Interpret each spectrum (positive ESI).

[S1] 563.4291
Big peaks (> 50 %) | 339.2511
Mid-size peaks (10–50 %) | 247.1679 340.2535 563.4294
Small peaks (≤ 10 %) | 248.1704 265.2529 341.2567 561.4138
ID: Ion formula probably C32H60NaO6+. Estimated probability 0.59. RT 501 s.
Peak formulas, by exact mass: m/z 563.4294 C32H60NaO6+ precursor; m/z 339.2511 C18H36NaO4+; m/z 247.1679 C14H24NaO2+

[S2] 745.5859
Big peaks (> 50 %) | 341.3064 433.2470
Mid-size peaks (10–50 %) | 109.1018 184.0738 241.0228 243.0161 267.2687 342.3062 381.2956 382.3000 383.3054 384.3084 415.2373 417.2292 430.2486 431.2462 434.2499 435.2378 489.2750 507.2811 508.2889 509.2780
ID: Likely formula C41H81N2O7P ([M+H]+, ion C41H82N2O7P+). This scan alone may not settle the call. Estimated probability 0.71. RT 505 s.
Peak formulas, by exact mass: m/z 433.2470 C20H38N2O6P+; m/z 431.2462 C21H38NO6P+•; m/z 430.2486 C22H39O6P+•; m/z 417.2292 C20H36NO6P+•; m/z 267.2687 C18H35O+; m/z 241.0228 C5H10N2O7P+; m/z 184.0738 C5H15NO4P+; m/z 109.1018 C8H13+

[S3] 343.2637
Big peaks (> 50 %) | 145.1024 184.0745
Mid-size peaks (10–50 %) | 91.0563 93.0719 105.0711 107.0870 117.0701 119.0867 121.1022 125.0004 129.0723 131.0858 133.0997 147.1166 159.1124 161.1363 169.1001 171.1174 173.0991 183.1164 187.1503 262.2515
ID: By mass alone: 171.1174 C13H15+, 147.1166 C11H15+, 145.1024 C11H13+, 131.0858 C10H11+, 121.1022 C9H13+, 117.0701 C9H9+, 105.0711 C8H9+. Formula: undetermined. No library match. RT 514 s.

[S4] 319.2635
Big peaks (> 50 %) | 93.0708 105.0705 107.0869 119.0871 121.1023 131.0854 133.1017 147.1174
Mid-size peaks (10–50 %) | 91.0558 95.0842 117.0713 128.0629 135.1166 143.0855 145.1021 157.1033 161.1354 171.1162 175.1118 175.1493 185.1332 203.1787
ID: Ion formula C21H35O2+; adduct and structure open. Estimated probability 1.00. RT 520 s.
Peak formulas, by exact mass: m/z 203.1787 C15H23+; m/z 175.1493 C13H19+; m/z 175.1118 C12H15O+; m/z 171.1162 C13H15+; m/z 147.1174 C11H15+; m/z 145.1021 C11H13+; m/z 143.0855 C11H11+; m/z 135.1166 C10H15+; m/z 133.1017 C10H13+; m/z 131.0854 C10H11+; m/z 128.0629 C10H8+•; m/z 121.1023 C9H13+; m/z 105.0705 C8H9+; m/z 93.0708 C7H9+

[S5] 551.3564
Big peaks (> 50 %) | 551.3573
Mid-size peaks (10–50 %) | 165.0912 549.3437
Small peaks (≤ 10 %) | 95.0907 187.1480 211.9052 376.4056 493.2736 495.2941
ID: Neutral losses: C4H8 to 495.2941. Candidate ion formulas, none certain: C31H51O8+, score 0.22; C29H52NaO8+, score 0.14. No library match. RT 521 s.

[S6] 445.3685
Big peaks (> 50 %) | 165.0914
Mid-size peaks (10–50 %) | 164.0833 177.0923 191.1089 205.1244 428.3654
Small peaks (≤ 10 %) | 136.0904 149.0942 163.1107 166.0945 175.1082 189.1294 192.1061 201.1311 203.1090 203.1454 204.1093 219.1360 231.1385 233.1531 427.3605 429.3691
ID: Ion formula probably C29H49O3+. This scan alone may not settle the call. Estimated probability 0.85. RT 524 s.
Peak formulas, by exact mass: m/z 428.3654 C29H48O2+•; m/z 233.1531 C15H21O2+; m/z 231.1385 C15H19O2+; m/z 177.0923 C11H13O2+; m/z 165.0914 C10H13O2+; m/z 164.0833 C10H12O2+•

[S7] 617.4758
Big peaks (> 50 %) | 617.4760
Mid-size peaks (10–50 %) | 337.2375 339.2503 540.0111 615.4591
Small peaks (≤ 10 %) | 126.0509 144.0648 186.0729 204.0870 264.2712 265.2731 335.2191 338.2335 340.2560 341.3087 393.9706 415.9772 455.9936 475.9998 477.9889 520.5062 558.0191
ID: Ion formula probably C36H66NaO6+. RT 528 s.

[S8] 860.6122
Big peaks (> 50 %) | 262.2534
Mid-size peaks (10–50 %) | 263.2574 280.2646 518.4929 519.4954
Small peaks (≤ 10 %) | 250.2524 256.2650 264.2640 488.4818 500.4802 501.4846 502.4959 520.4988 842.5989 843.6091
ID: A weak lead: Hex2Cer 34:2;O2, C46H85NO13, [M+H]+. Estimated probability 0.75. RT 532 s.
Peak formulas, by exact mass: m/z 518.4929 C34H64NO2+; m/z 280.2646 C18H34NO+; m/z 262.2534 C18H32N+; m/z 250.2524 C17H32N+

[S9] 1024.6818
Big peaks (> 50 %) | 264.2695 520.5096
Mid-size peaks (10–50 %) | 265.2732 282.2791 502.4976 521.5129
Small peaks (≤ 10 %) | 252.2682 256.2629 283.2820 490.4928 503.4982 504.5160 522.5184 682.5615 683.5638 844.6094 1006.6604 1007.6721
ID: Tentatively iGb3Cer d18:1/16:0, CCCCCCCCCCCCCC=CC(O)C(COC1OC(CO)C(OC2OC(CO)C(O)C(OC3OC(CO)C(O)C(O)C3O)C2O)C(O)C1O)NC(=O)CCCCCCCCCCCCCCC or a related isomer (C52H97NO18, [M+H]+). This scan alone may not settle the call. Estimated probability 0.52. RT 544 s.
Peak formulas, by exact mass: m/z 504.5160 C34H66NO+; m/z 502.4976 C34H64NO+; m/z 282.2791 C18H36NO+; m/z 264.2695 C18H34N+; m/z 252.2682 C17H34N+
Possible structures for C52H97NO18 [M+H]+ (probability): CCCCCCCCCCCCCC=CC(O)C(COC1OC(CO)C(OC2OC(CO)C(OC3OC(CO)C(O)C(O)C3O)C(O)C2O)C(O)C1O)NC(=O)CCCCCCCCCCCCCCC 0.18; iGb3Cer d18:1/16:0, CCCCCCCCCCCCCC=CC(O)C(COC1OC(CO)C(OC2OC(CO)C(O)C(OC3OC(CO)C(O)C(O)C3O)C2O)C(O)C1O)NC(=O)CCCCCCCCCCCCCCC 0.09; CCCCCCCCCCCCCC=CC(O)C(COC1OC(COC2OC(COC3OC(CO)C(O)C(O)C3O)C(O)C(O)C2O)C(O)C(O)C1O)NC(=O)CCCCCCCCCCCCCCC 0.06; something else 0.67

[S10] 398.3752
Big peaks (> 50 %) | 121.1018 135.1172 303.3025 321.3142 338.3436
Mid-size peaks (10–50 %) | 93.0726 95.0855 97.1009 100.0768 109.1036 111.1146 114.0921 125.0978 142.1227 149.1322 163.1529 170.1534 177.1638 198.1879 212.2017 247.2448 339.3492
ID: By mass alone: 149.1322 C11H17+, 135.1172 C10H15+, 121.1018 C9H13+, 114.0921 C6H12NO+, 100.0768 C5H10NO+, 97.1009 C7H13+, 95.0855 C7H11+. Candidate ion formulas, none certain: C23H48N3O2+, score 0.11. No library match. RT 545 s.

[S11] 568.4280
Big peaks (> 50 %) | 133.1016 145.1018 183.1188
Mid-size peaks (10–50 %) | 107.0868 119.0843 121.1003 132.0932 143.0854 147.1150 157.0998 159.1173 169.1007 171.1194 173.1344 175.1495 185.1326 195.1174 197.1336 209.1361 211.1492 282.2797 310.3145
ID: By mass alone: 169.1007 C13H13+, 159.1173 C12H15+, 145.1018 C11H13+, 143.0854 C11H11+, 133.1016 C10H13+. Formula: undetermined. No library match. RT 547 s.

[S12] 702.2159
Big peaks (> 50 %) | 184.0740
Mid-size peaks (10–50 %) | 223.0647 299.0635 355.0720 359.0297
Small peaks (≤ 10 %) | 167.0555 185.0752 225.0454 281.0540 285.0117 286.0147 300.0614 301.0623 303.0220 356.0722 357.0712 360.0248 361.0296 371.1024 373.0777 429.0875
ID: Reads as siloxane background ion. Estimated probability 0.95. RT 556 s.

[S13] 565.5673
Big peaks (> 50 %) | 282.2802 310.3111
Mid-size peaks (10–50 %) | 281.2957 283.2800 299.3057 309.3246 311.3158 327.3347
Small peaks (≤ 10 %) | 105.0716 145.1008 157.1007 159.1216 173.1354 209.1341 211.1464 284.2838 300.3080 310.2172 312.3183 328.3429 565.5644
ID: Likely N-[2-(hexadecanoylamino)ethyl]octadecanamide, CCCCCCCCCCCCCCCCCC(=O)NCCNC(=O)CCCCCCCCCCCCCCC or a close isomer (C36H72N2O2, [M+H]+). Estimated probability 0.72. RT 557 s.
Peak formulas, by exact mass: m/z 565.5644 C36H73N2O2+ precursor; m/z 310.3111 C20H40NO+; m/z 299.3057 C18H39N2O+; m/z 282.2802 C18H36NO+; m/z 281.2957 C18H37N2+; m/z 145.1008 C11H13+
Possible structures for C36H72N2O2 [M+H]+ (probability): N-[2-(hexadecanoylamino)ethyl]octadecanamide, CCCCCCCCCCCCCCCCCC(=O)NCCNC(=O)CCCCCCCCCCCCCCC 0.72; something else 0.28

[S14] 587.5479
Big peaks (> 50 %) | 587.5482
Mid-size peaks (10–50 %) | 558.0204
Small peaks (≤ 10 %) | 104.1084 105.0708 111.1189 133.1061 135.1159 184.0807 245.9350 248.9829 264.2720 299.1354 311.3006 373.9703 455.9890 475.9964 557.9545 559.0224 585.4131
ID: Ion formula C36H72N2NaO2+; adduct and structure open. Another ion of the same compound would help confirm this. RT 565 s.

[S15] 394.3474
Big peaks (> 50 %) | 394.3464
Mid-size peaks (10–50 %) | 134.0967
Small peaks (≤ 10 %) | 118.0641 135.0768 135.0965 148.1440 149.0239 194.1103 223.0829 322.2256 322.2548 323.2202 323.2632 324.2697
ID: [M+H]+ of C28H43N; best candidate, uncertain: DODPA, CC(C)(C)CC(C)(C)c1ccc(Nc2ccc(C(C)(C)CC(C)(C)C)cc2)cc1. Class: Benzene and substituted derivatives. Estimated probability 0.69. RT 578 s.
Peak formulas, by exact mass: m/z 394.3464 C28H44N+ precursor; m/z 324.2697 C23H34N+; m/z 323.2632 C23H33N+•; m/z 322.2548 C23H32N+; m/z 134.0967 C9H12N+
Possible structures for C28H43N [M+H]+ (probability): DODPA, CC(C)(C)CC(C)(C)c1ccc(Nc2ccc(C(C)(C)CC(C)(C)C)cc2)cc1 0.69; CCCCCC(C)(C)c1ccc(Nc2ccc(C(C)(C)CCCCC)cc2)cc1 0.12; CCC(C)(C)C(C)(C)c1ccc(Nc2ccc(C(C)(C)C(C)(C)CC)cc2)cc1 0.04; something else 0.15

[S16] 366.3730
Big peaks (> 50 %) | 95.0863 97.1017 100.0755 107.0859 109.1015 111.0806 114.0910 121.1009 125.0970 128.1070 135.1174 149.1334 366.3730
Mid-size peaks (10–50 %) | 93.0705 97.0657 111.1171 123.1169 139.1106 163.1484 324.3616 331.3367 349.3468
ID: A weak lead: FA 24:1 amide, C24H47NO, [M+H]+. Estimated probability 0.53. RT 579 s.
Peak formulas, by exact mass: m/z 366.3730 C24H48NO+ precursor; m/z 349.3468 C24H45O+; m/z 331.3367 C24H43+; m/z 324.3616 C22H46N+; m/z 163.1484 C12H19+; m/z 149.1334 C11H17+; m/z 135.1174 C10H15+; m/z 128.1070 C7H14NO+; m/z 125.0970 C8H13O+; m/z 123.1169 C9H15+; m/z 121.1009 C9H13+; m/z 114.0910 C6H12NO+; m/z 111.1171 C8H15+; m/z 111.0806 C7H11O+; m/z 109.1015 C8H13+; m/z 107.0859 C8H11+; m/z 100.0755 C5H10NO+; m/z 97.1017 C7H13+; m/z 97.0657 C6H9O+; m/z 95.0863 C7H11+; m/z 93.0705 C7H9+

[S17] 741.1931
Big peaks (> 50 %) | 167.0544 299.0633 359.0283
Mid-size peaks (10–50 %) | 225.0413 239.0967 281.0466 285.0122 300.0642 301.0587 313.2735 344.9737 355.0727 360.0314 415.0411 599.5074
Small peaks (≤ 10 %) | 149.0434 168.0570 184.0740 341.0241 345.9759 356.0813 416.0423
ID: Reads as siloxane background ion. Estimated probability 0.95. RT 581 s.

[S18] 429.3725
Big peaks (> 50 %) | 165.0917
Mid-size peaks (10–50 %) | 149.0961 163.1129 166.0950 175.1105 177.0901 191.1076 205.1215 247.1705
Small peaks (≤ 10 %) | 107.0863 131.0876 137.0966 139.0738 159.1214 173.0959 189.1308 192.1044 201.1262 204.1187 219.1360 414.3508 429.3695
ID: Likely formula C29H48O2 ([M+H]+, ion C29H49O2+). Estimated probability 0.71. RT 582 s.
Peak formulas, by exact mass: m/z 429.3695 C29H49O2+ precursor; m/z 247.1705 C16H23O2+; m/z 205.1215 C13H17O2+; m/z 191.1076 C12H15O2+; m/z 173.0959 C12H13O+; m/z 165.0917 C10H13O2+; m/z 163.1129 C11H15O+; m/z 149.0961 C10H13O+; m/z 137.0966 C9H13O+; m/z 107.0863 C8H11+
Possible structures for C29H48O2 [M+H]+ (probability): C=C(C)CCCC(C)CCCC(C)CCCC1(C)CCc2c(C)c(O)c(C)c(C)c2O1 0.30; C=C(C)C(CCC(C)CCCC(C)C)CCC1(C)CCc2c(C)c(O)c(C)c(C)c2O1 0.03; something else 0.67

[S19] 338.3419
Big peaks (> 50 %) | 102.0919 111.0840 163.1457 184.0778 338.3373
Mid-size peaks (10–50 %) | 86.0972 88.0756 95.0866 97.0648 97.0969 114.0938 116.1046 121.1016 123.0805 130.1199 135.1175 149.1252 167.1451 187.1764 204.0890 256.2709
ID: By mass alone: 135.1175 C10H15+, 121.1016 C9H13+, 102.0919 C5H12NO+, 95.0866 C7H11+, 88.0756 C4H10NO+, 86.0972 C5H12N+. Commonly read as 86.0972 (leucine or isoleucine immonium), though other structures fit. Formula: undetermined. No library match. RT 584 s.

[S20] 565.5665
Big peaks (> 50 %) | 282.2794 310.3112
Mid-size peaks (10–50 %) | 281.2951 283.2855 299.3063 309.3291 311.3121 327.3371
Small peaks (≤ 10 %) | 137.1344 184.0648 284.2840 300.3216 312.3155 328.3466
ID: Likely N-[2-(hexadecanoylamino)ethyl]octadecanamide, CCCCCCCCCCCCCCCCCC(=O)NCCNC(=O)CCCCCCCCCCCCCCC or a close isomer (C36H72N2O2, [M+H]+). Class: Fatty Acyls. Estimated probability 0.73. RT 592 s.
Peak formulas, by exact mass: m/z 327.3371 C20H43N2O+; m/z 310.3112 C20H40NO+; m/z 299.3063 C18H39N2O+; m/z 282.2794 C18H36NO+; m/z 281.2951 C18H37N2+
Possible structures for C36H72N2O2 [M+H]+ (probability): N-[2-(hexadecanoylamino)ethyl]octadecanamide, CCCCCCCCCCCCCCCCCC(=O)NCCNC(=O)CCCCCCCCCCCCCCC 0.73; something else 0.27

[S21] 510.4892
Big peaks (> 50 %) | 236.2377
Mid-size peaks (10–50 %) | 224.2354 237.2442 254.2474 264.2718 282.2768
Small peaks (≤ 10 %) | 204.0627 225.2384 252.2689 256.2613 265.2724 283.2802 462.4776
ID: Likely the lipid Cer 32:1;O2 (C32H63NO3, [M+H]+). This scan alone may not settle the call. Estimated probability 0.73. RT 597 s.
Peak formulas, by exact mass: m/z 254.2474 C16H32NO+; m/z 252.2689 C17H34N+; m/z 236.2377 C16H30N+

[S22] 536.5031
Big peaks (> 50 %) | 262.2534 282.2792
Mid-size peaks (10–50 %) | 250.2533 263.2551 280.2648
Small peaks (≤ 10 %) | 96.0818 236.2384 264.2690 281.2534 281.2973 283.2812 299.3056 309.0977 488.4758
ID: A weak lead: Cer 34:2;O2, C34H65NO3, [M+H]+. Estimated probability 0.52. RT 602 s.
Peak formulas, by exact mass: m/z 282.2792 C18H36NO+; m/z 280.2648 C18H34NO+; m/z 264.2690 C18H34N+; m/z 262.2534 C18H32N+; m/z 250.2533 C17H32N+

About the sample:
Organism: Homo sapiens
MS platform: maXis
Material: plasma
Dataset: S aureus infection biomarkers
